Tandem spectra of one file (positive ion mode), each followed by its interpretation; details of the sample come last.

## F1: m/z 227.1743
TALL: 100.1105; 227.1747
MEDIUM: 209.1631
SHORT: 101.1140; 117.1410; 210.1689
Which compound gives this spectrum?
C12H23N2O2+; most likely C12H22N2O2 as [M+H]+. No structure assigned. A better scan would help confirm this. It comes off at 2.3 min.
Assigned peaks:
100.1105: C6H14N+
209.1631: C12H21N2O+ loss of H2O
227.1747: C12H23N2O2+ (precursor)
Structure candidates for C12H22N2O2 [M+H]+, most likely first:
1,8-diazacyclotetradecane-2,7-dione, O=C1CCCCC(=O)NCCCCCCN1: 0.12
none of these: 0.88

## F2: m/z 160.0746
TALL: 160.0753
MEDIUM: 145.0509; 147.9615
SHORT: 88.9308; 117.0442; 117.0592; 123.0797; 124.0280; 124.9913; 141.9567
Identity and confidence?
Fragments with one fitting formula: 117.0442 C7H5N2+. Candidate ion formulas, none certain: C10H10NO+ (27% of fragment height). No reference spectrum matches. It comes off at 2.6 min.

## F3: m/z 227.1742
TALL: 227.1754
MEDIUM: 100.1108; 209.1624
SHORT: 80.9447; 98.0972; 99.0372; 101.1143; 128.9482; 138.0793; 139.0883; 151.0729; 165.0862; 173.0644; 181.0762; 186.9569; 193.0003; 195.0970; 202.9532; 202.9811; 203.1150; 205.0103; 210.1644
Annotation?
Losses from the precursor: H2O to 209.1624. Fragments with one fitting formula: 100.1108 C6H14N+. Candidate ion formulas, none certain: C12H23N2O2+ (14% of fragment height). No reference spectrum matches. It comes off at 2.5 min.

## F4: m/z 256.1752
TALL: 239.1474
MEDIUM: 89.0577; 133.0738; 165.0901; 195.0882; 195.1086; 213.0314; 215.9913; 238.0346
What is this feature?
Tentative composition C10H26NO6+. Another ion of the same compound would help confirm this. It comes off at 2.4 min.
Assigned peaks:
239.1474: C10H23O6+ loss of NH3

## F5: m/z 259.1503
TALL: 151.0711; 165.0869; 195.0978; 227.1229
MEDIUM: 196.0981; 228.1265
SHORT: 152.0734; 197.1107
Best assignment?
C9H19N6O3+; most likely C9H18N6O3 as [M+H]+. No structure assigned. A better scan would help confirm this. It comes off at 2.7 min.
Assigned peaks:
165.0869: C6H9N6+ loss of C3H10O3
195.0978: C7H11N6O+ loss of C2H8O2
227.1229: C8H15N6O2+ loss of CH4O

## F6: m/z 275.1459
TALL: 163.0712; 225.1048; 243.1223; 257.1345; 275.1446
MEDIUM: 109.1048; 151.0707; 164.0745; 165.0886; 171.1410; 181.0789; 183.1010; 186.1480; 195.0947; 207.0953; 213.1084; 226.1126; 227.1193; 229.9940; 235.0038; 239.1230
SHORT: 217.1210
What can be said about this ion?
Losses from the precursor: H2O to 257.1345, 2 H2O to 239.1230. Formula: undetermined. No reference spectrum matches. It comes off at 2.7 min.

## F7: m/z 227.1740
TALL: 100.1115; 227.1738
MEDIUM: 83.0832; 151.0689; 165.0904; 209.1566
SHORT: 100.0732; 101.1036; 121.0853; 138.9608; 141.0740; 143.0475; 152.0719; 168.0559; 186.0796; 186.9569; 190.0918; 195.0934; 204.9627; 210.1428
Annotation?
The ion is C12H23N2O2+. A better scan would help confirm this. It comes off at 2.6 min.

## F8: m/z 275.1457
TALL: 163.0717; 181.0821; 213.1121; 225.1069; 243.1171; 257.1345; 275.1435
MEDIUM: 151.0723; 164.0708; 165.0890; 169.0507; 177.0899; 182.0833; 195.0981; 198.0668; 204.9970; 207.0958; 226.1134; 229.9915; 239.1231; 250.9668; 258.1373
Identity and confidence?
Losses from the precursor: H2O to 257.1345, 2 H2O to 239.1231. Formula: undetermined. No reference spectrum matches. It comes off at 2.7 min.

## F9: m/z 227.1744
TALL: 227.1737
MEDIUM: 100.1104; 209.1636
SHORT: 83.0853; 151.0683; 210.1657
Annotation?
Tentative composition C12H23N2O2+. A better scan would help confirm this. It comes off at 2.3 min.

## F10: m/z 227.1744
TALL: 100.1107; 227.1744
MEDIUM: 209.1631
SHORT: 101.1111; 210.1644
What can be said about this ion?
C12H23N2O2+; most likely C12H22N2O2 as [M+H]+. No structure assigned. A better scan would help confirm this. It comes off at 2.5 min.
Assigned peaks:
100.1107: C6H14N+
209.1631: C12H21N2O+ loss of H2O
227.1744: C12H23N2O2+ (precursor)
Structure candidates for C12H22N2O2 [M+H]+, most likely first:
1,8-diazacyclotetradecane-2,7-dione, O=C1CCCCC(=O)NCCCCCCN1: 0.39
none of these: 0.61

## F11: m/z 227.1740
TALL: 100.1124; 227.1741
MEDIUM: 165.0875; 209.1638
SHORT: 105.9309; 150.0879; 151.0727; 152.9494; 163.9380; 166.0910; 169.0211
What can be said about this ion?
The ion is C12H23N2O2+. A better scan would help confirm this. It comes off at 2.5 min.

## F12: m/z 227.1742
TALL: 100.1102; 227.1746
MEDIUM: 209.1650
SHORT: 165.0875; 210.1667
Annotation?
The ion is C12H23N2O2+. A better scan would help confirm this. It comes off at 2.3 min.

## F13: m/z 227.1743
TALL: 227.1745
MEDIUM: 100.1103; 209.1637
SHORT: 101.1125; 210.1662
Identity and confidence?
Tentative composition C12H23N2O2+. A better scan would help confirm this. It comes off at 2.4 min.

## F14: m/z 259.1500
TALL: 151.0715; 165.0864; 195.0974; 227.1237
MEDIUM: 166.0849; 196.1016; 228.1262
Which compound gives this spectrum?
C9H19N6O3+; most likely C9H18N6O3 as [M+H]+. No structure assigned. A better scan would help confirm this. It comes off at 2.8 min.
Assigned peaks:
165.0864: C6H9N6+ loss of C3H10O3
195.0974: C7H11N6O+ loss of C2H8O2
227.1237: C8H15N6O2+ loss of CH4O

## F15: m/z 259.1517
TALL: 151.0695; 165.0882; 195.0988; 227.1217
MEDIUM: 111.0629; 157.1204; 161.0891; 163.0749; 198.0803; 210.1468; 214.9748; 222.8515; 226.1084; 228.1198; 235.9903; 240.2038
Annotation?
Tentative composition C9H19N6O3+. A better scan would help confirm this. It comes off at 2.6 min.

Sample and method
Source given for the study: Sediment community
Acquired on: maXis
Study design: Standards and controls accompanying a study of the metabolome of Belizean sediment. The runs include pure compound standards, a resin blank and sediment extracts made with different solvents.
Method: maXis
Material: sediment extract
Dataset: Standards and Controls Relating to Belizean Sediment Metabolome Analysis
